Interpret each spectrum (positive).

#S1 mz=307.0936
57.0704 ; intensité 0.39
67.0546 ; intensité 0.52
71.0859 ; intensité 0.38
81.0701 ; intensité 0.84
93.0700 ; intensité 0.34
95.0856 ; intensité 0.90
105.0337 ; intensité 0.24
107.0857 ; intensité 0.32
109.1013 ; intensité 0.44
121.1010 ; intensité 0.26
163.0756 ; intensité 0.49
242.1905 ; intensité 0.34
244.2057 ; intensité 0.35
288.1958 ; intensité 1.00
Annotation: Likely formula C17H16O4 ([M+Na]+, ion C17H16NaO4+). This scan alone may not settle the call. Confidence 0.84. RT 377 s.
Annotated peaks: 163.0756 = C10H11O2+; 107.0857 = C8H11+; 105.0337 = C7H5O+; 95.0856 = C7H11+; 93.0700 = C7H9+; 81.0701 = C6H9+; 71.0859 = C5H11+; 67.0546 = C5H7+; 57.0704 = C4H9+
Chance of each structure for C17H16O4 [M+Na]+: CC(COC(=O)c1ccccc1)OC(=O)c1ccccc1: 0.38; 3-benzoyloxypropyl benzoate, O=C(OCCCOC(=O)c1ccccc1)c1ccccc1: 0.11; something else: 0.51

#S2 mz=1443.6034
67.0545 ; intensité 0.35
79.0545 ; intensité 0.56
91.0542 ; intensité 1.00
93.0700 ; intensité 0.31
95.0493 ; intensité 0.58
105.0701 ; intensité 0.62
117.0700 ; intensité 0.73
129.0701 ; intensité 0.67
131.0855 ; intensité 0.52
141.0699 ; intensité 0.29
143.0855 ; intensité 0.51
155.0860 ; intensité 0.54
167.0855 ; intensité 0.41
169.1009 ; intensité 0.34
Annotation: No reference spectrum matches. No confident formula. Small ions: 169.1009 C13H13+, 155.0860 C12H11+, 143.0855 C11H11+, 141.0699 C11H9+, 131.0855 C10H11+, 129.0701 C10H9+, 117.0700 C9H9+, 105.0701 C8H9+, 95.0493 C6H7O+, 93.0700 C7H9+, 91.0542 C7H7+, 79.0545 C6H7+, 67.0545 C5H7+. Commonly read as 91.0542 (benzyl or tropylium), though other structures fit. RT 378 s.

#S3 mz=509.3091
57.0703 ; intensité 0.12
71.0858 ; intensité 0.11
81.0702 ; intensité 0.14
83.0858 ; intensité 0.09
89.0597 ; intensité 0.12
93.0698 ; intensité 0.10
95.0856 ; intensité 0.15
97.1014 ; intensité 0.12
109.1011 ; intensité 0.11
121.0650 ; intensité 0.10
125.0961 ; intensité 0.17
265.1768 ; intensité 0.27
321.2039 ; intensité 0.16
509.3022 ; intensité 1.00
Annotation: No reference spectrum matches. No confident formula. Small ions: 121.0650 C8H9O+, 109.1011 C8H13+, 97.1014 C7H13+, 95.0856 C7H11+, 93.0698 C7H9+, 89.0597 C4H9O2+, 83.0858 C6H11+, 81.0702 C6H9+, 71.0858 C5H11+, 57.0703 C4H9+. Commonly read as 89.0597 (polyethylene glycol unit), though other structures fit. RT 378 s.

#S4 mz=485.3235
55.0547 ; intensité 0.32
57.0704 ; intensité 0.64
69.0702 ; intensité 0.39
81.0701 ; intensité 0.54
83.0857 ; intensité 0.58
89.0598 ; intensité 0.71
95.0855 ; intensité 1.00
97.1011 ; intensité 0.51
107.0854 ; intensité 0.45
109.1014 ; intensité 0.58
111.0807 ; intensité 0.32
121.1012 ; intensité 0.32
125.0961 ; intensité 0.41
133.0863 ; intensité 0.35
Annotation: Best ion formula, uncertain: C28H46NaO5+. This ion alone may not settle the call. Confidence 0.81. RT 378 s.
Annotated peaks: 111.0807 = C7H11O+; 109.1014 = C8H13+; 107.0854 = C8H11+; 97.1011 = C7H13+; 95.0855 = C7H11+; 83.0857 = C6H11+; 81.0701 = C6H9+; 69.0702 = C5H9+; 57.0704 = C4H9+; 55.0547 = C4H7+

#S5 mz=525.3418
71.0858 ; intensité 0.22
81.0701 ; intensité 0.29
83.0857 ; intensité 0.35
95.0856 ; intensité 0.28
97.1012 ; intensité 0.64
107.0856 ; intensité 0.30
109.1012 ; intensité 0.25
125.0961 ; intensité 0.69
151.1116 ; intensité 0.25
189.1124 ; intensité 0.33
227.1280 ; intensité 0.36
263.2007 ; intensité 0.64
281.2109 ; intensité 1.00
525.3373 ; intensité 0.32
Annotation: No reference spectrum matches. Candidate ion formulas, none certain: C29H49O8+, score 0.84. If C29H49O8+: peaks explained: 281.2109 C17H29O3+, 263.2007 C17H27O2+, 227.1280 C12H19O4+, 189.1124 C9H17O4+, 151.1116 C10H15O+, 109.1012 C8H13+, 107.0856 C8H11+, 97.1012 C7H13+, 95.0856 C7H11+, 83.0857 C6H11+, 81.0701 C6H9+, 71.0858 C5H11+. RT 379 s.

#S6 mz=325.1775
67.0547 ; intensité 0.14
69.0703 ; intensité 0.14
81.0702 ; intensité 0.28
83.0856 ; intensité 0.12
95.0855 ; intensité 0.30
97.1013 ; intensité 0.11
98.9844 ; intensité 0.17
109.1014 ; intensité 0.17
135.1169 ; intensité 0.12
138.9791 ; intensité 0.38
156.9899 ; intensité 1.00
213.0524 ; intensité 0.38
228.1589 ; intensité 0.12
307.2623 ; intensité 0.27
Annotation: Likely metal adduct ion. Confidence 0.69. RT 379 s.

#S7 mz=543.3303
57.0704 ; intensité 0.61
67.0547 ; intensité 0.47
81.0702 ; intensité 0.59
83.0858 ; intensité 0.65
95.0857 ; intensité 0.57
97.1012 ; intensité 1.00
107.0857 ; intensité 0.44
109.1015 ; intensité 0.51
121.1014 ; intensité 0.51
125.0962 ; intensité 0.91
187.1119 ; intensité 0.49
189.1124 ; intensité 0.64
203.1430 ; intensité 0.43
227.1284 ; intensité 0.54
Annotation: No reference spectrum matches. Candidate ion formulas, none certain: C32H47O7+, score 0.78; C30H48NaO7+, score 0.16. If right, neutral C32H46O7, [M+H]+. If C32H47O7+: fragment formulas: 227.1284 C12H19O4+, 203.1430 C14H19O+, 189.1124 C9H17O4+, 187.1119 C13H15O+, 109.1015 C8H13+, 107.0857 C8H11+, 97.1012 C7H13+, 95.0857 C7H11+, 83.0858 C6H11+, 81.0702 C6H9+, 67.0547 C5H7+, 57.0704 C4H9+. RT 379 s.

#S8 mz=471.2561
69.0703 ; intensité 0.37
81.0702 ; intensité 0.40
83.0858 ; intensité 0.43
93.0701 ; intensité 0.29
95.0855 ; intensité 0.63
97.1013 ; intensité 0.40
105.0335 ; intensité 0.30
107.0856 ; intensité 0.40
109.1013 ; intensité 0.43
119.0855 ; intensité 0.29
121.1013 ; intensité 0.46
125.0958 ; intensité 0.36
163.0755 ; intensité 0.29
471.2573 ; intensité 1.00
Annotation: Best ion formula, uncertain: C20H35N6O7+. The call may need more than this one scan. Confidence 0.73. RT 381 s.
Annotated peaks: 471.2573 = C20H35N6O7+ precursor; 163.0755 = C10H11O2+; 119.0855 = C9H11+; 109.1013 = C8H13+; 107.0856 = C8H11+; 105.0335 = C7H5O+; 97.1013 = C7H13+; 95.0855 = C7H11+; 93.0701 = C7H9+; 83.0858 = C6H11+; 81.0702 = C6H9+; 69.0703 = C5H9+

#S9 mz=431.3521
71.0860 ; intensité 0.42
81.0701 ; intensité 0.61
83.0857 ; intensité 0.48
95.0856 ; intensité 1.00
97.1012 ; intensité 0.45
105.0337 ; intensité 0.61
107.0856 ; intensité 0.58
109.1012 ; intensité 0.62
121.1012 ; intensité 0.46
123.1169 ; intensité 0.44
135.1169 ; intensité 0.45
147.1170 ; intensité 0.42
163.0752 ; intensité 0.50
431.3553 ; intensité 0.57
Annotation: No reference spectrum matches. No confident formula. Small ions: 147.1170 C11H15+, 135.1169 C10H15+, 123.1169 C9H15+, 109.1012 C8H13+, 107.0856 C8H11+, 97.1012 C7H13+, 95.0856 C7H11+, 83.0857 C6H11+, 81.0701 C6H9+, 71.0860 C5H11+. RT 381 s.

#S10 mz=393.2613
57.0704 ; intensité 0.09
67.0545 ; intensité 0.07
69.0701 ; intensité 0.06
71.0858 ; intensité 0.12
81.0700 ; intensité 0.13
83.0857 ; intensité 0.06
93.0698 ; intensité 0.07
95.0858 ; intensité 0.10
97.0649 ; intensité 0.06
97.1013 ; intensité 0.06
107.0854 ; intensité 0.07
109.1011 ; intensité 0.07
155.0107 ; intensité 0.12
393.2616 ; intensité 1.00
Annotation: Probably MG 18:2;O, C21H38O5, as [M+Na]+. Confidence 0.73. RT 383 s.
Annotated peaks: 393.2616 = C21H38NaO5+ precursor; 109.1011 = C8H13+; 107.0854 = C8H11+; 97.1013 = C7H13+; 97.0649 = C6H9O+; 95.0858 = C7H11+; 93.0698 = C7H9+; 83.0857 = C6H11+; 81.0700 = C6H9+; 71.0858 = C5H11+; 69.0701 = C5H9+; 67.0545 = C5H7+; 57.0704 = C4H9+

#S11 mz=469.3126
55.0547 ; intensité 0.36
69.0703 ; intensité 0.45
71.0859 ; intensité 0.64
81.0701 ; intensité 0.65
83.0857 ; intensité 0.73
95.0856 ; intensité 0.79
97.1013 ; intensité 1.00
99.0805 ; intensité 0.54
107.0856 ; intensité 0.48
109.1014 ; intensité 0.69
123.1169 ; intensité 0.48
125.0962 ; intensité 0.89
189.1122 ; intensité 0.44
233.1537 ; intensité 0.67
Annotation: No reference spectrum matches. No confident formula. Small ions: 123.1169 C9H15+, 109.1014 C8H13+, 107.0856 C8H11+, 99.0805 C6H11O+, 97.1013 C7H13+, 95.0856 C7H11+, 83.0857 C6H11+, 81.0701 C6H9+, 71.0859 C5H11+, 69.0703 C5H9+, 55.0547 C4H7+. RT 384 s.

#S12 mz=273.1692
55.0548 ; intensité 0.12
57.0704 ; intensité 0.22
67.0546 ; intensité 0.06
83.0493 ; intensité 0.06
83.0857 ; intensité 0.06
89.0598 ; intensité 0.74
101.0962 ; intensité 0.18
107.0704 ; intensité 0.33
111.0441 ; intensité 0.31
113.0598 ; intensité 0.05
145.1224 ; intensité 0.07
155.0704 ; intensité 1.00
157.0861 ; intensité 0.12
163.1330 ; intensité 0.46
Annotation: Best ion formula, uncertain: C14H25O5+. Confidence 0.83. RT 385 s.
Annotated peaks: 163.1330 = C8H19O3+; 157.0861 = C8H13O3+; 155.0704 = C8H11O3+; 145.1224 = C8H17O2+; 113.0598 = C6H9O2+; 111.0441 = C6H7O2+; 107.0704 = C4H11O3+; 101.0962 = C6H13O+; 89.0598 = C4H9O2+; 83.0857 = C6H11+; 83.0493 = C5H7O+; 67.0546 = C5H7+; 57.0704 = C4H9+; 55.0548 = C4H7+
Chance of each structure for C14H26O6 [M+H-H2O]+: 6-[2-(2-butoxyethoxy)ethoxy]-6-oxohexanoic acid, CCCCOCCOCCOC(=O)CCCCC(=O)O: 0.14; something else: 0.86

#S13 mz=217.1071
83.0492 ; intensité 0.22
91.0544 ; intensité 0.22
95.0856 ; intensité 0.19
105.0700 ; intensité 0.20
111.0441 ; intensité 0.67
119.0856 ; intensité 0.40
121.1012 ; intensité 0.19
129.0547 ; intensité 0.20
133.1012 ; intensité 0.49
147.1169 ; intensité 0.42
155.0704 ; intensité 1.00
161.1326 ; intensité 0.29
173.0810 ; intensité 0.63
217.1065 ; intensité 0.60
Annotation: Ion formula C10H17O5+; adduct and structure open. This scan alone may not settle the call. Confidence 0.97. RT 386 s.
Annotated peaks: 217.1065 = C10H17O5+ precursor; 173.0810 = C8H13O4+ (loss of C2H4O); 155.0704 = C8H11O3+ (loss of C2H6O2); 129.0547 = C6H9O3+ (loss of C4H8O2); 119.0856 = C9H11+ (loss of CH6O5); 111.0441 = C6H7O2+; 105.0700 = C8H9+; 95.0856 = C7H11+; 91.0544 = C7H7+; 83.0492 = C5H7O+

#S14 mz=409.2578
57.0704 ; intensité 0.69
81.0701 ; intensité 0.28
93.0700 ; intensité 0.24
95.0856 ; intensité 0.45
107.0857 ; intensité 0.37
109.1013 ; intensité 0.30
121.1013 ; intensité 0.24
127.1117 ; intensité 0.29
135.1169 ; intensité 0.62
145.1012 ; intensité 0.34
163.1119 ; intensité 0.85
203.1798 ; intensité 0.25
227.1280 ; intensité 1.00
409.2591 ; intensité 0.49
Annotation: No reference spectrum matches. Candidate ion formulas, none certain: C23H37O6+, score 0.86. If C23H37O6+: fragments: 227.1280 C12H19O4+, 203.1798 C15H23+, 163.1119 C11H15O+, 145.1012 C11H13+, 135.1169 C10H15+, 127.1117 C8H15O+, 109.1013 C8H13+, 107.0857 C8H11+, 95.0856 C7H11+, 93.0700 C7H9+, 81.0701 C6H9+, 57.0704 C4H9+. RT 387 s.

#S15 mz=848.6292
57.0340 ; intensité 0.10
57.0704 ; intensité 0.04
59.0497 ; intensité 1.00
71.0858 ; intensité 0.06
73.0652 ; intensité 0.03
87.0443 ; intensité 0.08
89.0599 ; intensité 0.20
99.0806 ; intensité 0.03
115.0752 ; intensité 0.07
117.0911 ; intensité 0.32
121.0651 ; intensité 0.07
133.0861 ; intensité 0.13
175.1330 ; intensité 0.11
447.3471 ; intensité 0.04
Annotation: Likely CC(O)COC(C)COC(C)COC(C)COC(C)COC(C)COC(C)COC(C)COC(C)COC(C)COC(C)COC(C)COC(C)COC(C)CO (C42H86O15, [M+NH4]+). Likely class: Organooxygen compounds. Confidence 0.77. RT 387 s.
Annotated peaks: 447.3471 = C28H47O4+; 175.1330 = C9H19O3+; 133.0861 = C6H13O3+; 121.0651 = C8H9O+; 117.0911 = C6H13O2+; 115.0752 = C6H11O2+; 89.0599 = C4H9O2+; 87.0443 = C4H7O2+; 71.0858 = C5H11+; 59.0497 = C3H7O+; 57.0340 = C3H5O+
Chance of each structure for C42H86O15 [M+NH4]+: CC(O)COC(C)COC(C)COC(C)COC(C)COC(C)COC(C)COC(C)COC(C)COC(C)COC(C)COC(C)COC(C)COC(C)CO: 0.77; something else: 0.23

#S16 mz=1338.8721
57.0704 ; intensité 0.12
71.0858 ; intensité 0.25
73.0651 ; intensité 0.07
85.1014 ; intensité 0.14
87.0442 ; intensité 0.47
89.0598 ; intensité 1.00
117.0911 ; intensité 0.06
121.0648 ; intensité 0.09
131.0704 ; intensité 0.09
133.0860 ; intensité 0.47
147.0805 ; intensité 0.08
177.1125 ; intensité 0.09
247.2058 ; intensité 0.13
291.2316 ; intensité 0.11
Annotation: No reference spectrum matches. No confident formula. Small ions: 133.0860 C6H13O3+, 131.0704 C6H11O3+, 121.0648 C8H9O+, 117.0911 C6H13O2+, 89.0598 C4H9O2+, 87.0442 C4H7O2+, 85.1014 C6H13+, 73.0651 C4H9O+, 71.0858 C5H11+, 57.0704 C4H9+. Commonly read as 133.0860 (polyethylene glycol unit), 89.0598 (polyethylene glycol unit), though other structures fit. RT 398 s.

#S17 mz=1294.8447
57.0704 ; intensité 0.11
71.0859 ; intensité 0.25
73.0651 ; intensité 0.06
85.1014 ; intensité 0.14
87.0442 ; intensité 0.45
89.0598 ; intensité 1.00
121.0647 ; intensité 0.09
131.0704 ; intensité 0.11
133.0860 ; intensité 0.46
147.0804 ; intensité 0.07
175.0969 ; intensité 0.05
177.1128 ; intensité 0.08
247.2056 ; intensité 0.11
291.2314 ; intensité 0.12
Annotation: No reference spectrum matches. No confident formula. Small ions: 133.0860 C6H13O3+, 131.0704 C6H11O3+, 121.0647 C8H9O+, 89.0598 C4H9O2+, 87.0442 C4H7O2+, 85.1014 C6H13+, 73.0651 C4H9O+, 71.0859 C5H11+, 57.0704 C4H9+. Commonly read as 133.0860 (polyethylene glycol unit), 89.0598 (polyethylene glycol unit), though other structures fit. RT 398 s.

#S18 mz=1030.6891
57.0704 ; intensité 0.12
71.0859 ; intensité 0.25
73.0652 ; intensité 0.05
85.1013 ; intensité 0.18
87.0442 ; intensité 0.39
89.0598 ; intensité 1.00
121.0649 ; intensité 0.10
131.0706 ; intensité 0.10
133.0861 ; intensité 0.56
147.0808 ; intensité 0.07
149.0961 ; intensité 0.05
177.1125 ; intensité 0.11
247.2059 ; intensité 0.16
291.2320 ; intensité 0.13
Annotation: Likely CCCCCCCCCc1ccc(OCCOCCOCCOCCOCCOCCOCCOCCOCCOCCOCCOCCOCCOCCOCCOCCOCCOCCO)cc1 (C51H96O19, [M+NH4]+). Confidence 0.74. RT 403 s.
Annotated peaks: 291.2320 = C19H31O2+; 247.2059 = C17H27O+; 177.1125 = C8H17O4+; 149.0961 = C10H13O+; 147.0808 = C10H11O+; 133.0861 = C6H13O3+; 131.0706 = C6H11O3+; 121.0649 = C8H9O+; 89.0598 = C4H9O2+; 87.0442 = C4H7O2+; 85.1013 = C6H13+; 73.0652 = C4H9O+; 71.0859 = C5H11+; 57.0704 = C4H9+
Chance of each structure for C51H96O19 [M+NH4]+: CCCCCCCCCc1ccc(OCCOCCOCCOCCOCCOCCOCCOCCOCCOCCOCCOCCOCCOCCOCCOCCOCCOCCO)cc1: 0.74; something else: 0.26

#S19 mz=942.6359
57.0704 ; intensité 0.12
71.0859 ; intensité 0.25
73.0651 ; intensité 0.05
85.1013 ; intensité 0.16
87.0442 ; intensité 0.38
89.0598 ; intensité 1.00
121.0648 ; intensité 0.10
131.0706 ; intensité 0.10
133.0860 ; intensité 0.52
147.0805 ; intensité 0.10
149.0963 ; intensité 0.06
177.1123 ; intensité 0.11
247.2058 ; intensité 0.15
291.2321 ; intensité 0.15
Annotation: Tentatively CCCCCCCCCc1ccc(OCCOCCOCCOCCOCCOCCOCCOCCOCCOCCOCCOCCOCCOCCOCCOCCO)cc1 or a related isomer (C47H88O17, [M+NH4]+). Confidence 0.52. RT 405 s.
Annotated peaks: 291.2321 = C19H31O2+; 247.2058 = C17H27O+; 177.1123 = C8H17O4+; 149.0963 = C10H13O+; 147.0805 = C10H11O+; 133.0860 = C6H13O3+; 131.0706 = C6H11O3+; 121.0648 = C8H9O+; 89.0598 = C4H9O2+; 87.0442 = C4H7O2+; 85.1013 = C6H13+; 73.0651 = C4H9O+; 71.0859 = C5H11+; 57.0704 = C4H9+
Chance of each structure for C47H88O17 [M+NH4]+: CCCCCCCCCc1ccc(OCCOCCOCCOCCOCCOCCOCCOCCOCCOCCOCCOCCOCCOCCOCCOCCO)cc1: 0.37; CCCCCCC(C)(C)c1ccc(OCCOCCOCCOCCOCCOCCOCCOCCOCCOCCOCCOCCOCCOCCOCCOCCO)cc1: 0.07; CCCCCC(C)(CC)c1ccc(OCCOCCOCCOCCOCCOCCOCCOCCOCCOCCOCCOCCOCCOCCOCCOCCO)cc1: 0.06; CCCC(C)(CC(C)C)c1ccc(OCCOCCOCCOCCOCCOCCOCCOCCOCCOCCOCCOCCOCCOCCOCCOCCO)cc1: 0.06; something else: 0.44

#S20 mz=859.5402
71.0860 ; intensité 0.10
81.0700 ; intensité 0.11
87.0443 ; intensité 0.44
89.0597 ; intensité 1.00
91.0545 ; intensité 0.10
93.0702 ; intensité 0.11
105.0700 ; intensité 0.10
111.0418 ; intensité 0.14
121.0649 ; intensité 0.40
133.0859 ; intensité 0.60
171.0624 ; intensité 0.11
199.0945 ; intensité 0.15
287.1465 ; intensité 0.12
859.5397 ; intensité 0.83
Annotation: Likely formula C43H80O15 ([M+Na]+, ion C43H80NaO15+). Confidence 0.87. RT 406 s.
Annotated peaks: 859.5397 = C43H80NaO15+ precursor; 287.1465 = C12H24NaO6+; 199.0945 = C8H16NaO4+; 171.0624 = C6H12NaO4+; 133.0859 = C6H13O3+; 121.0649 = C8H9O+; 111.0418 = C4H8NaO2+; 105.0700 = C8H9+; 93.0702 = C7H9+; 91.0545 = C7H7+; 89.0597 = C4H9O2+; 87.0443 = C4H7O2+; 81.0700 = C6H9+; 71.0860 = C5H11+
Chance of each structure for C43H80O15 [M+Na]+: CCCCCCCCCc1ccc(OCCOCCOCCOCCOCCOCCOCCOCCOCCOCCOCCOCCOCCOCCO)cc1: 0.49; CCCCCCC(C)(C)c1ccc(OCCOCCOCCOCCOCCOCCOCCOCCOCCOCCOCCOCCOCCOCCO)cc1: 0.04; something else: 0.47

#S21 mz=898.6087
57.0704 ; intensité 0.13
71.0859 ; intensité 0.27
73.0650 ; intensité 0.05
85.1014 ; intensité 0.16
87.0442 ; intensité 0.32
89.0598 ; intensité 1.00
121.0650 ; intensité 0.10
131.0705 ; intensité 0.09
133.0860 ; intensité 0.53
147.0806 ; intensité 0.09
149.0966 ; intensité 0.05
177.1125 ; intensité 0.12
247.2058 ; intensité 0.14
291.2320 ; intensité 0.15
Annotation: Tentatively CCCCCCCCCc1ccc(OCCOCCOCCOCCOCCOCCOCCOCCOCCOCCOCCOCCOCCOCCOCCO)cc1 or a related isomer (C45H84O16, [M+NH4]+). Confidence 0.52. RT 406 s.
Annotated peaks: 291.2320 = C19H31O2+; 247.2058 = C17H27O+; 177.1125 = C8H17O4+; 149.0966 = C10H13O+; 147.0806 = C10H11O+; 133.0860 = C6H13O3+; 131.0705 = C6H11O3+; 121.0650 = C8H9O+; 89.0598 = C4H9O2+; 87.0442 = C4H7O2+; 85.1014 = C6H13+; 73.0650 = C4H9O+; 71.0859 = C5H11+; 57.0704 = C4H9+
Chance of each structure for C45H84O16 [M+NH4]+: CCCCCCCCCc1ccc(OCCOCCOCCOCCOCCOCCOCCOCCOCCOCCOCCOCCOCCOCCOCCO)cc1: 0.39; CCC(C)CCC(CC)c1ccc(OCCOCCOCCOCCOCCOCCOCCOCCOCCOCCOCCOCCOCCOCCOCCO)cc1: 0.04; something else: 0.57

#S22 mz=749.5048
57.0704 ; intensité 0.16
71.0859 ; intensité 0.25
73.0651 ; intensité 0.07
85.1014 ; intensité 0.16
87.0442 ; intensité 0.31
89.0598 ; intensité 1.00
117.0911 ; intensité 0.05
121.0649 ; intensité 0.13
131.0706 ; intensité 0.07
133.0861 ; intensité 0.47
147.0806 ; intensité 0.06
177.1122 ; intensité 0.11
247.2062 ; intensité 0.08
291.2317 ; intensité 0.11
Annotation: Tentatively CCCCCCCCCc1ccc(OCCOCCOCCOCCOCCOCCOCCOCCOCCOCCOCCOCCO)cc1 or a related isomer (C39H72O13, [M+H]+). This scan alone may not settle the call. Confidence 0.51. RT 409 s.
Annotated peaks: 291.2317 = C19H31O2+; 247.2062 = C17H27O+; 177.1122 = C8H17O4+; 147.0806 = C10H11O+; 133.0861 = C6H13O3+; 131.0706 = C6H11O3+; 121.0649 = C8H9O+; 117.0911 = C6H13O2+; 89.0598 = C4H9O2+; 87.0442 = C4H7O2+; 85.1014 = C6H13+; 73.0651 = C4H9O+; 71.0859 = C5H11+; 57.0704 = C4H9+
Chance of each structure for C39H72O13 [M+H]+: CCCCCCCCCc1ccc(OCCOCCOCCOCCOCCOCCOCCOCCOCCOCCOCCOCCO)cc1: 0.31; something else: 0.69

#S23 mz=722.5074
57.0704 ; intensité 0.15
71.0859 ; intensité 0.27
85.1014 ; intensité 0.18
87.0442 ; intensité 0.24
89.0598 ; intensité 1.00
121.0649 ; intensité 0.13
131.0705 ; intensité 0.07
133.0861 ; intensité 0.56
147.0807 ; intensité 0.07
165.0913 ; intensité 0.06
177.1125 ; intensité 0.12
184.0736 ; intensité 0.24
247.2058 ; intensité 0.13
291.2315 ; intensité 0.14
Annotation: Tentatively CCCCCCCCCc1ccc(OCCOCCOCCOCCOCCOCCOCCOCCOCCOCCOCCO)cc1 or a related isomer (C37H68O12, [M+NH4]+). Likely class: Phenol ethers. Confidence 0.52. RT 410 s.
Annotated peaks: 291.2315 = C19H31O2+; 247.2058 = C17H27O+; 184.0736 = C9H12O4+•; 177.1125 = C8H17O4+; 165.0913 = C10H13O2+; 147.0807 = C10H11O+; 133.0861 = C6H13O3+; 131.0705 = C6H11O3+; 121.0649 = C8H9O+; 89.0598 = C4H9O2+; 87.0442 = C4H7O2+; 85.1014 = C6H13+; 71.0859 = C5H11+; 57.0704 = C4H9+
Chance of each structure for C37H68O12 [M+NH4]+: CCCCCCCCCc1ccc(OCCOCCOCCOCCOCCOCCOCCOCCOCCOCCOCCO)cc1: 0.37; CCCCCCC(C)(C)c1ccc(OCCOCCOCCOCCOCCOCCOCCOCCOCCOCCOCCO)cc1: 0.11; CCC(C)CCC(CC)c1ccc(OCCOCCOCCOCCOCCOCCOCCOCCOCCOCCOCCO)cc1: 0.06; something else: 0.46

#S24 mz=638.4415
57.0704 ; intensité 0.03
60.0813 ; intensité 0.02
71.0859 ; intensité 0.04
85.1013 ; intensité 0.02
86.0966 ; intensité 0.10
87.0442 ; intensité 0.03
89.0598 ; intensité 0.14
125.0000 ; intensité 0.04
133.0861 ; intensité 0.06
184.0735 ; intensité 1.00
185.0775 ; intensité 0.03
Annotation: Tentatively the lipid PC O-24:1;O2 (C32H64NO9P, [M+H]+). Confidence 0.71. RT 410 s.
Annotated peaks: 184.0735 = C5H15NO4P+; 86.0966 = C5H12N+

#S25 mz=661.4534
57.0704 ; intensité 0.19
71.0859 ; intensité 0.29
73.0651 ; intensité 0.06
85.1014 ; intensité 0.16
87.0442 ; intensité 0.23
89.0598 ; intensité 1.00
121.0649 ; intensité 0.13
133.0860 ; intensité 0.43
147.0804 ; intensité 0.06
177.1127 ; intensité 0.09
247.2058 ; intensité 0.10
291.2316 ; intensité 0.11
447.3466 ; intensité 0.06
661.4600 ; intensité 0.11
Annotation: Tentatively CCCCCCCCCc1ccc(OCCOCCOCCOCCOCCOCCOCCOCCOCCOCCO)cc1 or a related isomer (C35H64O11, [M+H]+). Confidence 0.52. RT 411 s.
Annotated peaks: 661.4600 = C35H65O11+ precursor; 291.2316 = C19H31O2+; 247.2058 = C17H27O+; 177.1127 = C8H17O4+; 147.0804 = C10H11O+; 133.0860 = C6H13O3+; 121.0649 = C8H9O+; 89.0598 = C4H9O2+; 87.0442 = C4H7O2+; 85.1014 = C6H13+; 73.0651 = C4H9O+; 71.0859 = C5H11+; 57.0704 = C4H9+
Chance of each structure for C35H64O11 [M+H]+: CCCCCCCCCc1ccc(OCCOCCOCCOCCOCCOCCOCCOCCOCCOCCO)cc1: 0.28; CC(C)C(C)CC(C)(C)c1ccc(OCCOCCOCCOCCOCCOCCOCCOCCOCCOCCO)cc1: 0.07; CCCCCCC(C)(C)c1ccc(OCCOCCOCCOCCOCCOCCOCCOCCOCCOCCO)cc1: 0.03; CCC(C)CCC(CC)c1ccc(OCCOCCOCCOCCOCCOCCOCCOCCOCCOCCO)cc1: 0.03; CC(C)CCCCCCc1ccc(OCCOCCOCCOCCOCCOCCOCCOCCOCCOCCO)cc1: 0.03; something else: 0.56

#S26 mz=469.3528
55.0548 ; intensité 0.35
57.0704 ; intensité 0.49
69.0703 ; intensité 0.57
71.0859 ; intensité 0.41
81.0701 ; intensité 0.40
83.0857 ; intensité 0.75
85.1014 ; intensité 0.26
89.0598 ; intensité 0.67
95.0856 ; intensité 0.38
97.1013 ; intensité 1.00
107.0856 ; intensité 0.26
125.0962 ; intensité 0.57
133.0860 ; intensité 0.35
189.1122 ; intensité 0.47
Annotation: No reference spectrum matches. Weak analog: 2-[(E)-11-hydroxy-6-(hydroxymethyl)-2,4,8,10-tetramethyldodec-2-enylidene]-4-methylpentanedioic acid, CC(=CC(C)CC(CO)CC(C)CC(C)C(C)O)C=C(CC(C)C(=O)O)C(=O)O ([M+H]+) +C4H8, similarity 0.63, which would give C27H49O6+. Candidate ion formulas, none certain: C27H49O6+, score 0.87. If right, neutral C27H48O6, [M+H]+. If C27H49O6+: fragment formulas: 189.1122 C9H17O4+, 107.0856 C8H11+, 97.1013 C7H13+, 95.0856 C7H11+, 85.1014 C6H13+, 83.0857 C6H11+, 81.0701 C6H9+, 71.0859 C5H11+, 69.0703 C5H9+, 57.0704 C4H9+, 55.0548 C4H7+. RT 411 s.

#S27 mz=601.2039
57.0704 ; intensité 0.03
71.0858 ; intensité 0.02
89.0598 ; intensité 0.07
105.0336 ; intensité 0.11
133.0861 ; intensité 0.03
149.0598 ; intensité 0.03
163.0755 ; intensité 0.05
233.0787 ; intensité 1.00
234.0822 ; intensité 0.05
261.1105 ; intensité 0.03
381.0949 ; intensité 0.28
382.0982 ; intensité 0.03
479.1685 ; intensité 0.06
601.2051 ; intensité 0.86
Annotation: Best ion formula, uncertain: C32H34NaO10+. This ion alone may not settle the call. Confidence 0.54. RT 419 s.
Annotated peaks: 601.2051 = C32H34NaO10+ precursor; 479.1685 = C25H28NaO8+; 381.0949 = C19H18NaO7+; 233.0787 = C11H14NaO4+; 163.0755 = C10H11O2+; 105.0336 = C7H5O+; 89.0598 = C4H9O2+

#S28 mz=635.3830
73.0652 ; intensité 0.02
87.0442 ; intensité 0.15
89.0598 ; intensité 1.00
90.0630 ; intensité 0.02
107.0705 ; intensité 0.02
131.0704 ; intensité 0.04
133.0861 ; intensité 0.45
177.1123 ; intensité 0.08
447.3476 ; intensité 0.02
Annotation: [M+H]+ of C28H58O15; probably HO-PEG14-OH, OCCOCCOCCOCCOCCOCCOCCOCCOCCOCCOCCOCCOCCOCCO or a near isomer. Confidence 0.81. RT 423 s.
Annotated peaks: 177.1123 = C8H17O4+; 133.0861 = C6H13O3+; 89.0598 = C4H9O2+; 87.0442 = C4H7O2+
Chance of each structure for C28H58O15 [M+H]+: HO-PEG14-OH, OCCOCCOCCOCCOCCOCCOCCOCCOCCOCCOCCOCCOCCOCCO: 0.42; something else: 0.58

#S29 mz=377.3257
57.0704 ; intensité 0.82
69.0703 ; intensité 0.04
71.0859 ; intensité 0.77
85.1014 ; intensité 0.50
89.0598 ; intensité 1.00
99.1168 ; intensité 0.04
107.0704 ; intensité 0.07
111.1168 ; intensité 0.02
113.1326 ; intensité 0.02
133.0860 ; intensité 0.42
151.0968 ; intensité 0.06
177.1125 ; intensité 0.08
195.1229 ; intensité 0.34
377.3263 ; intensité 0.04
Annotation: Tentatively 2-[2-[2-(2-tridecoxyethoxy)ethoxy]ethoxy]ethanol, CCCCCCCCCCCCCOCCOCCOCCOCCO or a related isomer (C21H44O5, [M+H]+). Likely class: Organooxygen compounds. Confidence 0.58. RT 425 s.
Annotated peaks: 377.3263 = C21H45O5+ precursor; 195.1229 = C8H19O5+; 151.0968 = C6H15O4+; 107.0704 = C4H11O3+; 85.1014 = C6H13+; 71.0859 = C5H11+; 69.0703 = C5H9+; 57.0704 = C4H9+
Chance of each structure for C21H44O5 [M+H]+: 2-[2-[2-(2-tridecoxyethoxy)ethoxy]ethoxy]ethanol, CCCCCCCCCCCCCOCCOCCOCCOCCO: 0.58; something else: 0.42

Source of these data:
Source: Homo sapiens
Acquired on: Q Exactive
Swab type: S3
Extract: 90% ethanol
Material: feces
Method: C18 RP-UHPLC Q Exactive positive
Project: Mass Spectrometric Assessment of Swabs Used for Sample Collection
Keywords: Swab, metabolomics, GNPS, feces
